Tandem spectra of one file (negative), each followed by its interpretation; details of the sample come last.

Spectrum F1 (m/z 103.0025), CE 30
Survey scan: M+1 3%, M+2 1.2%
75.0074 100 C2H3O3-
59.0126 54 C2H3O2-
Result: Likely formula C3H4O4 ([M-H]-, ion C3H3O4-). RT 70 s.
Possible structures for C3H4O4 [M-H]- (probability): Hydroxypyruvate, O=C(O)C(=O)CO: 0.15; 2-hydroperoxyprop-2-enoic acid, C=C(OO)C(=O)O: 0.04; 2-methoxy-2-oxoacetic acid, COC(=O)C(=O)O: 0.04; 2-oxopropaneperoxoic acid, CC(=O)C(=O)OO: 0.04; not listed: 0.73

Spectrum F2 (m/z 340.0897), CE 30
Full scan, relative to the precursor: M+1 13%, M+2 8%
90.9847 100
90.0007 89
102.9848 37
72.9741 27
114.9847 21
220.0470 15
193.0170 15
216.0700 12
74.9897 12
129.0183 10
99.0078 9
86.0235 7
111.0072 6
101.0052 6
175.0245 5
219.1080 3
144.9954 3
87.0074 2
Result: Candidate ion formulas, none certain: C12H22NO6S2-, score 0.68. If right, neutral C12H23NO6S2, [M-H]-. Under C12H22NO6S2-: peaks explained: 220.0470 C8H14NO2S2-, 216.0700 C9H14NO3S-, 193.0170 C6H9O5S-, 129.0183 C5H5O4-, 114.9847 C4H3O2S-, 111.0072 C5H3O3-, 102.9848 C3H3O2S-, 101.0052 C4H5OS-, 99.0078 C4H3O3-, 90.9847 C2H3O2S-, 90.0007 C2H4NOS-, 86.0235 C3H4NO2-, 74.9897 C2H3OS-, 72.9741 C2HOS-. RT 112 s.

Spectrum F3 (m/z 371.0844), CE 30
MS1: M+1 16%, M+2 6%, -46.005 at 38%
74.9897 100 C2H3OS-
147.0477 86 C6H11O2S-
61.9871 32
195.0328 26 C6H11O5S-
99.0438 18 C5H7O2-
163.0250 7
119.0341 3
358.7099 2
101.0231 2
295.9136 2
Result: Tentative composition C13H23O8S2-. RT 117 s.

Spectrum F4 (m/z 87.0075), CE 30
87.0075 100 C3H3O3- precursor
72.9919 9 C2HO3-
59.0127 5 C2H3O2-
71.9838 2
58.0044 2
Result: Likely formula C3H4O3 ([M-H]-, ion C3H3O3-). RT 136 s.
Possible structures for C3H4O3 [M-H]- (probability): Glycidic acid, O=C(O)C1CO1: 0.17; 2,3-dihydroxycyclopropan-1-one, O=C1C(O)C1O: 0.06; hydroxypyruvaldehyde, O=CC(=O)CO: 0.03; not listed: 0.74

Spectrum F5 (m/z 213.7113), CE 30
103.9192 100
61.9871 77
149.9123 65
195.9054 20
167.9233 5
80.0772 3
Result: Likely inorganic or metal-containing ion. The spectrum may be mixed. RT 139 s.

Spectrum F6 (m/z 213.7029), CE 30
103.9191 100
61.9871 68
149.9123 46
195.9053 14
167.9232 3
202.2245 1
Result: Likely inorganic or metal-containing ion. The spectrum may be mixed. RT 146 s.

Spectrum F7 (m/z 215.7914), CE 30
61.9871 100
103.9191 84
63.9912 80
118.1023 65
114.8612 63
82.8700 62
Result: Likely inorganic or metal-containing ion. RT 173 s.

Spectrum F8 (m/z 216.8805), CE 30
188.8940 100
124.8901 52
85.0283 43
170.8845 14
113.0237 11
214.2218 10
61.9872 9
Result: Likely inorganic or metal-containing ion. RT 192 s.

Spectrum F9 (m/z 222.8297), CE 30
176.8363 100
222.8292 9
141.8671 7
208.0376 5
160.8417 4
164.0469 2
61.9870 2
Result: Likely inorganic or metal-containing ion. RT 225 s.

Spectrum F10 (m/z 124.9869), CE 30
96.9920 100 C4HO3-
124.9870 78 C5HO4- precursor
68.9969 6 C3HO2-
80.9969 3
53.0018 2
Result: Likely formula C5H2O4 ([M-H]-, ion C5HO4-). RT 256 s.
Possible structures for C5H2O4 [M-H]- (probability): 4,5-dioxofuran-3-carbaldehyde, O=CC1=COC(=O)C1=O: 0.16; not listed: 0.84

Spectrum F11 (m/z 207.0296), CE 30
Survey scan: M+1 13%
119.0491 100 C8H7O-
207.0296 32 C10H7O5- precursor
163.0393 13 C9H7O3-
Result: Likely formula C10H8O5 ([M-H]-, ion C10H7O5-). RT 324 s.
Possible structures for C10H8O5 [M-H]- (probability): 4-(2-carboxyethenyl)-2-hydroxybenzoic acid, O=C(O)C=Cc1ccc(C(=O)O)c(O)c1: 0.05; 5-[(E)-2-carboxyethenyl]-2-hydroxybenzoic acid, O=C(O)C=Cc1ccc(O)c(C(=O)O)c1: 0.05; 2-(4-hydroxy-3-oxo-1H-2-benzofuran-1-yl)acetic acid, O=C(O)CC1OC(=O)c2c(O)cccc21: 0.04; not listed: 0.86

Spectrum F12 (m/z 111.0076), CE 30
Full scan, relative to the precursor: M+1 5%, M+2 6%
83.0128 100 C4H3O2-
55.0176 17 C3H3O-
111.0080 11 C5H3O3- precursor
70.8125 10
Result: Likely formula C5H4O3 ([M-H]-, ion C5H3O3-). This scan alone may not settle the call. RT 429 s.

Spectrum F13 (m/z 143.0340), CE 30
71.0125 100 C3H3O2-
124.9868 62
85.0285 55 C4H5O2-
87.0077 43 C3H3O3-
112.9867 39 C4HO4-
53.0020 18 C3HO-
140.9816 12
69.0333 12 C4H5O-
96.9917 9 C4HO3-
97.0284 8 C5H5O2-
59.0125 8 C2H3O2-
73.0283 7 C3H5O2-
143.0344 6 C6H7O4- precursor
101.0229 6 C4H5O3-
125.0234 6 C6H5O3-
Result: Tentative composition C6H7O4-. The spectrum may be mixed. RT 442 s.

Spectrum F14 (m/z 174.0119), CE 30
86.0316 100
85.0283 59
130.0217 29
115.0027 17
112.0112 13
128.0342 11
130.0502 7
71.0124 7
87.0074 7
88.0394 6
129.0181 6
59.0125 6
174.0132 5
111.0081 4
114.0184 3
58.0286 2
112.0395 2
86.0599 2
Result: Tentative composition C6H5O6-. The selected precursor is its M+1 isotope peak. RT 460 s.

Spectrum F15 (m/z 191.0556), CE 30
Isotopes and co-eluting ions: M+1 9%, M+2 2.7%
139.0215 100
99.0076 97 C4H3O3-
72.9918 81 C2HO3-
85.0283 60 C4H5O2-
129.0182 44 C5H5O4-
111.0441 44 C6H7O2-
117.0184 35 C4H5O4-
173.0447 32 C7H9O5-
102.9476 22
147.0288 19 C5H7O5-
57.0333 19 C3H5O-
71.0126 17 C3H3O2-
97.0109 15
73.0282 15 C3H5O2-
101.0231 13 C4H5O3-
59.0125 12 C2H3O2-
191.0555 12 C7H11O6- precursor
87.0077 11 C3H3O3-
Result: The ion is C7H11O6-. RT 461 s.

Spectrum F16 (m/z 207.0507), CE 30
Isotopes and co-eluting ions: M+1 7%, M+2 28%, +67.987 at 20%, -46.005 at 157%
72.9918 100 C2HO3-
91.0025 18 C2H3O4-
150.0314 9
194.0211 7
101.0232 5 C4H5O3-
71.0127 5 C3H3O2-
135.0292 4
121.0300 4
89.0233 3
59.0126 2
165.0539 1
191.0188 1
137.0241 1
136.9905 1
Result: Tentative composition C7H11O7-. RT 466 s.

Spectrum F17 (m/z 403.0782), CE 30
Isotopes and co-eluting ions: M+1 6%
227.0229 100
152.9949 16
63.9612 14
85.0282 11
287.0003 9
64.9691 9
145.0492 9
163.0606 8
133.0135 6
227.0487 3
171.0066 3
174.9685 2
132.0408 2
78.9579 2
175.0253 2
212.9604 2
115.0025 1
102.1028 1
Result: Candidate ion formulas, none certain: C15H19N2O9S-, score 0.09. RT 512 s.

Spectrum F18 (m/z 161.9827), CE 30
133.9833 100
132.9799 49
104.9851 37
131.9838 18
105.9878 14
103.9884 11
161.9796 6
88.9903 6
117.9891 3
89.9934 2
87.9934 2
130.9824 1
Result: Likely inorganic or metal-containing ion. The spectrum may be mixed. RT 596 s.

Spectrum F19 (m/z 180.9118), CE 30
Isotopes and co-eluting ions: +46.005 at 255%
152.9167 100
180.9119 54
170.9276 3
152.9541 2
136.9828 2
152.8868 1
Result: Likely inorganic or metal-containing ion. RT 610 s.

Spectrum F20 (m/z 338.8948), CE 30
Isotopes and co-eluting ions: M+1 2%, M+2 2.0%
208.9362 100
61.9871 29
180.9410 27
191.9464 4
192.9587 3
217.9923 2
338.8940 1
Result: Likely inorganic or metal-containing ion. RT 632 s.

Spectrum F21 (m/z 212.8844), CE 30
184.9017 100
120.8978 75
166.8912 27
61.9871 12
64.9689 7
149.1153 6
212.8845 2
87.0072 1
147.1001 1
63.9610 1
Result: Likely inorganic or metal-containing ion. RT 724 s.

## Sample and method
Source: Arabidopsis thaliana
Mass spectrometer: Thermo Q Exactive HF hybrid Orbitrap
Sample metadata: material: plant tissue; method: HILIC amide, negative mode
Data set: Arabidopsis Nit1 knockout metabolomics
